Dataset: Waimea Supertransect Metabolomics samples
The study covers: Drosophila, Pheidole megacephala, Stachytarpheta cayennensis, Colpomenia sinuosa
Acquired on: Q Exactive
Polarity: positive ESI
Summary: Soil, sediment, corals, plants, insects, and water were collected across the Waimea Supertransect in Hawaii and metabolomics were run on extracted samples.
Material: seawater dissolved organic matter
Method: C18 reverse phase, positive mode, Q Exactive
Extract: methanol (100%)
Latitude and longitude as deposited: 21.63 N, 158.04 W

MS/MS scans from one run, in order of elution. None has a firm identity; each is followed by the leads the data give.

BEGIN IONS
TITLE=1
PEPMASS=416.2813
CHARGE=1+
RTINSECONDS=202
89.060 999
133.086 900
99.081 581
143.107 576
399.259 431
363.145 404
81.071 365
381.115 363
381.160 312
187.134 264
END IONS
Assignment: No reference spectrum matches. Formula: undetermined. By mass alone: 99.081 C6H11O+, 89.060 C4H9O2+, 81.071 C6H9+. Commonly read as 89.060 (polyethylene glycol unit), though other structures fit.

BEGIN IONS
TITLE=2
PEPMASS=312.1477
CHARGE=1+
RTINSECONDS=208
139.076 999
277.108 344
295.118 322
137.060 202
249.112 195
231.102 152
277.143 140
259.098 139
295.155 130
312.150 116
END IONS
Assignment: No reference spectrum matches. Formula: undetermined.

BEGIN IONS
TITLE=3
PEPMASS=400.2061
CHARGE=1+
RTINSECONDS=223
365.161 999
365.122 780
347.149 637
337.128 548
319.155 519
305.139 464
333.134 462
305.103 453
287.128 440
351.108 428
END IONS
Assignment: Reads as metal adduct ion. Confidence 0.68.

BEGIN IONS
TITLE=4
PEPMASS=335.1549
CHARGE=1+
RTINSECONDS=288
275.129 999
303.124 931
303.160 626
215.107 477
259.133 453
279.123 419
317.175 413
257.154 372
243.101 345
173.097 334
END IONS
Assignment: Reads as calcium adduct ion (CaC14H30NO3Cl+). Confidence 0.57.

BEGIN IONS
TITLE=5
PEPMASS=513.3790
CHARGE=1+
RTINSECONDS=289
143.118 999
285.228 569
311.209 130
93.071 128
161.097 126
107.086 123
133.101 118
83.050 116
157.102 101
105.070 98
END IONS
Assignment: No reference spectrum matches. Formula: undetermined. By mass alone: 157.102 C12H13+, 133.101 C10H13+, 107.086 C8H11+, 105.070 C8H9+, 93.071 C7H9+, 83.050 C5H7O+.

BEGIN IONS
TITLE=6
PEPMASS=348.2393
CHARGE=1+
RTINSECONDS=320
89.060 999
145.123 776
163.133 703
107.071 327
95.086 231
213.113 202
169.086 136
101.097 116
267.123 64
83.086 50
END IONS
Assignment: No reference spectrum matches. Tentative formulas, best first: C17H34NO6+ 0.31. By mass alone: 163.133 C8H19O3+, 107.071 C4H11O3+, 101.097 C6H13O+, 95.086 C7H11+, 89.060 C4H9O2+. Commonly read as 89.060 (polyethylene glycol unit), though other structures fit.

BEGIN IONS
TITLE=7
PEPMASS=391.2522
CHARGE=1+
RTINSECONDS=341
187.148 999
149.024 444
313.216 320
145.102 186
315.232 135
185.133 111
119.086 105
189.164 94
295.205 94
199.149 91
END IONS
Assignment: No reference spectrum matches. Formula: undetermined. By mass alone: 145.102 C11H13+, 119.086 C9H11+.

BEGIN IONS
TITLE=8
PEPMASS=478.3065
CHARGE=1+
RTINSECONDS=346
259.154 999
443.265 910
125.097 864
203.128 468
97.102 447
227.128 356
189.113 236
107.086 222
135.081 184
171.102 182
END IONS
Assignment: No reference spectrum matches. Formula: undetermined. By mass alone: 171.102 C9H15O3+, 107.086 C8H11+, 97.102 C7H13+.

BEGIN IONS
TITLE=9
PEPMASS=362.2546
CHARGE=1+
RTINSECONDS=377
183.102 999 C10H15O3+
95.086 907 C7H11+
145.123 169 C8H17O2+
123.081 127 C8H11O+
155.107 112 C9H15O2+
89.060 106 C4H9O2+
227.128 50
END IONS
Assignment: Tentative composition C18H36NO6+. Confidence 0.78.
